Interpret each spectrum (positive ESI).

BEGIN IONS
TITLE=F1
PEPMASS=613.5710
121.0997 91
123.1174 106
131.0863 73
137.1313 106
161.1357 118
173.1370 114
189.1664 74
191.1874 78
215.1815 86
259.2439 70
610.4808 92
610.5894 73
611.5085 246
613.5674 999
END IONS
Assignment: Low-mass fragments fit 123.1174 C9H15+. RT 802 s.

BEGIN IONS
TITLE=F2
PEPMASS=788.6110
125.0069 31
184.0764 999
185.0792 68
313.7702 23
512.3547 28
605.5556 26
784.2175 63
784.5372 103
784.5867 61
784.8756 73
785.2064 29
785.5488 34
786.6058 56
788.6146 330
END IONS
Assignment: Tentatively the lipid PC 36:1 (C44H86NO8P, [M+H]+). A better scan would help confirm this. (p = 0.66). RT 810 s.

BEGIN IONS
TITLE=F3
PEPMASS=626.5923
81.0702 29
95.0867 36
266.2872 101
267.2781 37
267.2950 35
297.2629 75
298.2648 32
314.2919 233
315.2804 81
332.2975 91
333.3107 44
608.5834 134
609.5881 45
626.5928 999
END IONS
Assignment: Neutral losses: H2O to 608.5834. Low-mass fragments fit 95.0867 C7H11+, 81.0702 C6H9+. RT 845 s.

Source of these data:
Organism or sample type: Mus musculus
Instrument: maXis
Preparation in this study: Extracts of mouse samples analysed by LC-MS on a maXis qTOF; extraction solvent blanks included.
Model: MUP-uPA
Genotype: Cd8a knockout
Data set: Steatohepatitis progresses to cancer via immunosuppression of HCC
